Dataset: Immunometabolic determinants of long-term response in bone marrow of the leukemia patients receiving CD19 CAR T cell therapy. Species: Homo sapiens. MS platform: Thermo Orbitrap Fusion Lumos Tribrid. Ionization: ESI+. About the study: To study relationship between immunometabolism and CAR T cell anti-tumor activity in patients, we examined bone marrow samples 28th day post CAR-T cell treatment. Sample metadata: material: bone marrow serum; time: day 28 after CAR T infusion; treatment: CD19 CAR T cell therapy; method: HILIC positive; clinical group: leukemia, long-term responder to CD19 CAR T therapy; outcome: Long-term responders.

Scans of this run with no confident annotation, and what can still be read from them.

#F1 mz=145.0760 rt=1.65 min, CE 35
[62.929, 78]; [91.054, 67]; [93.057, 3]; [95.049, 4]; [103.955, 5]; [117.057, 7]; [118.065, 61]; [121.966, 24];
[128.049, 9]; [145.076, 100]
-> Ion C9H9N2+, likely [M+H]+ of C9H8N2; structure open. Confidence 0.99.
Annotated peaks: 91.054 C7H7+; 118.065 C8H8N+; 128.049 C9H6N+; 145.076 C9H9N2+ precursor
Structure candidates for C9H8N2 [M+H]+, most likely first: 3-Aminoquinoline, Nc1cnc2ccccc2c1 (0.25); 5-aminoisoquinoline, Nc1cccc2cnccc12 (0.06); none of these (0.69)

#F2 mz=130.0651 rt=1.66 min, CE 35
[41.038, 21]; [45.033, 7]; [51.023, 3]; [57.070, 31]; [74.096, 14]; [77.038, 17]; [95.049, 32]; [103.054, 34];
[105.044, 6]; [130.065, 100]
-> Ion formula C9H8N+; adduct and structure open.

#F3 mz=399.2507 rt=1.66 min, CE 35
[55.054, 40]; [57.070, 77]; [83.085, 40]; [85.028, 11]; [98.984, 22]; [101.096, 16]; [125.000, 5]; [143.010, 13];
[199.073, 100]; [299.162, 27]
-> [M+H]+ of C18H39O7P; best candidate, uncertain: Tri(butoxyethyl)phosphate, CCCCOCCOP(=O)(OCCOCCCC)OCCOCCCC. Confidence 0.54.
Annotated peaks: 55.054 C4H7+; 57.070 C4H9+; 83.085 C6H11+; 85.028 C4H5O2+; 98.984 H4O4P+; 101.096 C6H13O+; 125.000 C2H6O4P+; 143.010 C2H8O5P+; 199.073 C6H16O5P+
Structure candidates for C18H39O7P [M+H]+, most likely first: Tri(butoxyethyl)phosphate, CCCCOCCOP(=O)(OCCOCCCC)OCCOCCCC (0.54); none of these (0.46)

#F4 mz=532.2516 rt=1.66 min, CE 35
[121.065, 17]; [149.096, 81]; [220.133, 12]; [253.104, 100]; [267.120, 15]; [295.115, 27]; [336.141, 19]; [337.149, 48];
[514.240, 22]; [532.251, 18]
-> Precursor loses H2O to 514.240. Candidate ion formulas, none certain: C26H39NNaO9+ (97% of fragment height). The first would be C26H39NO9 as [M+Na]+. Assuming C26H39NNaO9+: peaks explained: 514.240 C26H37NNaO8+, 337.149 C14H25O9+, 336.141 C15H23NNaO6+, 295.115 C13H20NaO6+, 267.120 C12H20NaO5+, 253.104 C11H18NaO5+, 220.133 C13H18NO2+, 149.096 C10H13O+, 121.065 C8H9O+.

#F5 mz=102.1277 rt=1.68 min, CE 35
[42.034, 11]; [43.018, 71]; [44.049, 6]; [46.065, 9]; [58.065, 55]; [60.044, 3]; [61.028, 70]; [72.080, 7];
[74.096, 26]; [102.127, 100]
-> Ion formula C6H16N+; adduct and structure open.

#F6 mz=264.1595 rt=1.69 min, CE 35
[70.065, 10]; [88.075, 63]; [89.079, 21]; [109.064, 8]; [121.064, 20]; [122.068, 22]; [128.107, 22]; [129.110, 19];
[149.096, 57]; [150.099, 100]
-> Ion C15H22NO3+, likely [M+H]+ of C15H21NO3; structure open. Confidence 0.96.
Annotated peaks: 70.065 C4H8N+; 88.075 C4H10NO+; 109.064 C7H9O+; 121.064 C8H9O+; 128.107 C7H14NO+; 149.096 C10H13O+
Structure candidates for C15H21NO3 [M+H]+, most likely first: 1-(4-methoxyphenyl)-2-methyl-2-morpholin-4-ylpropan-1-one, COc1ccc(C(=O)C(C)(C)N2CCOCC2)cc1 (0.27); 1-(3-methoxyphenyl)-2-methyl-2-morpholin-4-ylpropan-1-one, COc1cccc(C(=O)C(C)(C)N2CCOCC2)c1 (0.05); 2-(4-methoxyphenyl)-2-methyl-1-morpholin-4-ylpropan-1-one, COc1ccc(C(C)(C)C(=O)N2CCOCC2)cc1 (0.04); none of these (0.64)

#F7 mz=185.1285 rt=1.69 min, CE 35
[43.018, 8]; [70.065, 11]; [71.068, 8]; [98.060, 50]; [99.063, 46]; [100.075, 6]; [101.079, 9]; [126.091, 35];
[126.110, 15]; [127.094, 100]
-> Ion formula C9H17N2O2+; adduct and structure open. This scan alone may not settle the call. Much of the strong signal is not assigned to this ion.

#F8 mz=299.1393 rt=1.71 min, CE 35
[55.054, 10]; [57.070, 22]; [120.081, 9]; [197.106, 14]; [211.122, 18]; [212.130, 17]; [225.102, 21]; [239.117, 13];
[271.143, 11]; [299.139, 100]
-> Best ion formula, uncertain: C17H19N2O3+. This scan alone may not settle the call. Confidence 0.73.
Annotated peaks: 55.054 C4H7+; 57.070 C4H9+; 120.081 C8H10N+; 197.106 C13H13N2+; 211.122 C14H15N2+; 212.130 C14H16N2+•; 225.102 C14H13N2O+; 239.117 C15H15N2O+; 271.143 C16H19N2O2+; 299.139 C17H19N2O3+ precursor
